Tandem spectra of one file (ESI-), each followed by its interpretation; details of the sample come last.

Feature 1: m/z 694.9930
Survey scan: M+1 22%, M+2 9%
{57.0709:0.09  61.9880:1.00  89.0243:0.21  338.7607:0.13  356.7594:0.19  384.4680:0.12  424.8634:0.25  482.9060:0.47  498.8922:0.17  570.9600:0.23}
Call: Not annotated. Retention 1275 s. Energy setting: 30.

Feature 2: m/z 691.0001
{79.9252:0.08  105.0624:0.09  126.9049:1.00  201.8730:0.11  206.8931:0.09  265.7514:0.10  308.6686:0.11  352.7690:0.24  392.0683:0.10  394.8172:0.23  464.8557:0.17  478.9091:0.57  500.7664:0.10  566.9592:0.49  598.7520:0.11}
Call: Reads as inorganic or metal-containing ion. Estimated probability 0.80. Retention 1271 s. Energy setting: 30.

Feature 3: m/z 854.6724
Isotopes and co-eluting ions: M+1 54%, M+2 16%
{59.0134:0.90[C2H3O2-]  59.9346:0.09  71.0137:0.52[C3H3O2-]  75.9816:0.10  89.0244:0.96[C3H5O3-]  92.0211:0.09  101.0243:0.59[C4H5O3-]  113.0244:0.40[C5H5O3-]  215.2282:0.11  233.9299:0.11  234.0205:0.10  283.2639:0.15[C18H35O2-]  303.2312:0.15  365.3385:0.16  390.3740:0.20[C26H48NO-]  646.6165:0.94  694.7967:0.15  808.6694:1.00}
Call: Ion formula probably C49H92NO10-. A better scan would help confirm this. Estimated probability 0.74. Retention 1280 s. Energy setting: 30.

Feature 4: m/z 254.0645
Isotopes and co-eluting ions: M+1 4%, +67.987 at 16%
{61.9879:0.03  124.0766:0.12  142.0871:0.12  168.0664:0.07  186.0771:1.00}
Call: Unassigned. Retention 1283 s. Energy setting: 30.

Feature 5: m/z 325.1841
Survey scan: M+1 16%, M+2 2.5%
{80.0791:0.01  107.1204:0.01  183.0117:0.08[C8H7O3S-]  300.3285:0.01  325.1842:1.00[precursor]}
Call: C18H29O3S-; most likely C18H30O3S as [M-H]-. No structure assigned. Estimated probability 0.83. Retention 1283 s. Energy setting: 30.
Ranked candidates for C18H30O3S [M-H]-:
Dodecylbenzenesulfonic acid, CCCCCCCCCCCCc1ccc(S(=O)(=O)O)cc1 (0.30)
4-dodecan-3-ylbenzenesulfonic acid, CCCCCCCCCC(CC)c1ccc(S(=O)(=O)O)cc1 (0.18)
2-dodecylbenzenesulfonic acid, CCCCCCCCCCCCc1ccccc1S(=O)(=O)O (0.06)
none of these (0.46)

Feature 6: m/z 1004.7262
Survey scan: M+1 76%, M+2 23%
{51.9327:0.16  59.0134:0.40[C2H3O2-]  71.0137:0.42[C3H3O2-]  89.0244:1.00[C3H5O3-]  101.0241:0.40[C4H5O3-]  119.0346:0.31[C4H7O4-]  126.8647:0.21  244.9104:0.21  332.6896:0.23  350.7845:0.23  378.3716:0.28  534.3543:0.21  647.7972:0.23  830.6964:0.26}
Call: Ion formula probably C54H102NO15-. Estimated probability 0.66. Retention 1268 s. Energy setting: 30.

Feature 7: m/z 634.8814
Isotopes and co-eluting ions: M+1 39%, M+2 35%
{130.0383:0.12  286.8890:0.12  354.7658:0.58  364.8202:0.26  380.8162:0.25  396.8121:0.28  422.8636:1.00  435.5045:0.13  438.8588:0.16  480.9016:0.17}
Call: Reads as inorganic or metal-containing ion. Estimated probability 0.80. Retention 1282 s. Energy setting: 30.

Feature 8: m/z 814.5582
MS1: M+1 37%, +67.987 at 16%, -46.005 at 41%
{283.2642:1.00[C18H35O2-]  746.5678:0.15}
Call: Ion formula probably C44H81NO10P-. A better scan would help confirm this. Estimated probability 0.79. Retention 1267 s. Energy setting: 30.

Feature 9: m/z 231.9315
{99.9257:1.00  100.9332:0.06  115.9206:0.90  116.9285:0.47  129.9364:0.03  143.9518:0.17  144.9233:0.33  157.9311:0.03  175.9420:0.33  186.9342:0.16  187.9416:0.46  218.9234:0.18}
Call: Reads as inorganic or metal-containing ion. Estimated probability 0.80. Retention 1281 s. Energy setting: 30.

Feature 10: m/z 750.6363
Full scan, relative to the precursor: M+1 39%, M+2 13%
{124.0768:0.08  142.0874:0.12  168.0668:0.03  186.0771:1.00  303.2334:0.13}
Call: Candidate ion formulas, none certain: C42H89NO7P-, score 0.60; C44H84N3O6-, score 0.39. Under C42H89NO7P-: fragment formulas: 303.2334 C20H31O2-, 186.0771 C8H12NO4-, 142.0874 C7H12NO2-, 124.0768 C7H10NO-. Retention 1267 s. Energy setting: 30.

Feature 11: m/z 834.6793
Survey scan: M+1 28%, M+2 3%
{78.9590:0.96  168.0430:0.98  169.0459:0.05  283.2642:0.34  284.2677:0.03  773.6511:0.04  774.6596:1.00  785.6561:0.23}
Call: Probably SM 40:0;O2, C45H93N2O6P, as [M+HCOO]-. What was isolated is the M+1 isotope of that ion. Estimated probability 0.75. Retention 1279 s. Energy setting: 30.

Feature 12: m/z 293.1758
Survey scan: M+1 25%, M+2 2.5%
{136.0892:0.03  192.1160:0.04  193.1595:0.18[C13H21O-]  220.1467:0.40[C14H20O2-•]  221.1544:1.00[C14H21O2-]  236.1051:0.88[C13H16O4-•]  293.1770:0.20[precursor]}
Call: [M-H]- of C17H26O4; probably CC(C)(C)C1=CC(O)(CCC(=O)O)C=C(C(C)(C)C)C1=O or a near isomer. Estimated probability 0.82. Retention 1282 s. Energy setting: 30.
Ranked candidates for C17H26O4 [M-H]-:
CC(C)(C)C1=CC(O)(CCC(=O)O)C=C(C(C)(C)C)C1=O (0.46)
none of these (0.54)

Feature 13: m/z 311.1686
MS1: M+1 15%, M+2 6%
{53.0788:0.01  74.0825:0.01  174.9565:0.01  183.0119:0.08[C8H7O3S-]  293.1117:0.01  299.7856:0.01  304.3405:0.01  304.3789:0.01  311.1686:1.00[precursor]}
Call: [M-H]- of C17H28O3S; probably C11-LAS, CCCCCCC(CCCC)c1ccc(S(=O)(=O)O)cc1 or a near isomer. Estimated probability 0.72. Retention 1275 s. Energy setting: 30.
Ranked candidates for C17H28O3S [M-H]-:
C11-LAS, CCCCCCC(CCCC)c1ccc(S(=O)(=O)O)cc1 (0.33)
4-undecan-3-ylbenzenesulfonic acid, CCCCCCCCC(CC)c1ccc(S(=O)(=O)O)cc1 (0.13)
4-undecylbenzenesulfonic acid, CCCCCCCCCCCc1ccc(S(=O)(=O)O)cc1 (0.04)
none of these (0.50)

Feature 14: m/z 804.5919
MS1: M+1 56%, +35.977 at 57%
{78.9591:0.17[O3P-]  140.0120:0.11[C2H7NO4P-]  168.0441:0.03  196.0375:0.06[C5H11NO5P-]  255.2333:0.05[C16H31O2-]  281.2490:0.17[C18H33O2-]  283.2654:0.16  285.2576:0.29[C21H33-]  296.2609:0.03  329.2482:1.00[C22H33O2-]  407.2787:0.04  474.3306:0.05  492.3456:0.27[C25H51NO6P-]  498.8365:0.03  550.0596:0.03  744.6079:0.04  781.4864:0.04  804.5944:0.31[precursor]}
Call: A weak lead: PE O-42:6, C47H84NO7P, [M-H]-. Estimated probability 0.51. Retention 1269 s. Energy setting: 30.

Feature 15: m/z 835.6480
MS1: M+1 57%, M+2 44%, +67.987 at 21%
{78.9589:0.81  168.0429:0.89  283.2639:0.07[C18H35O2-]  284.2685:0.03  774.6600:0.03  775.6561:0.11  785.6546:1.00}
Call: Ion formula probably C46H93ClN2O6P-. Estimated probability 0.59. Retention 1279 s. Energy setting: 30.

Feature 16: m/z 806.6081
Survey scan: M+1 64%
{78.9590:0.11[O3P-]  140.0116:0.05[C2H7NO4P-]  237.9079:0.03  255.2320:0.06[C16H31O2-]  329.2480:0.13[C22H33O2-]  331.2641:1.00[C22H35O2-]  359.2948:0.33[C24H39O2-]  474.3292:0.04  492.3430:0.15  539.6949:0.04  540.9930:0.04  806.6097:0.37[precursor]}
Call: A weak lead: PE O-42:5, C47H86NO7P, [M-H]-. Estimated probability 0.61. Retention 1280 s. Energy setting: 30.

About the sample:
MS platform: Thermo Q Exactive Orbitrap
Sample: run type: pooled QC; method: negative mode; genotype: CHCHD10 S55L Het; sample source: Heart; material: Heart
Title: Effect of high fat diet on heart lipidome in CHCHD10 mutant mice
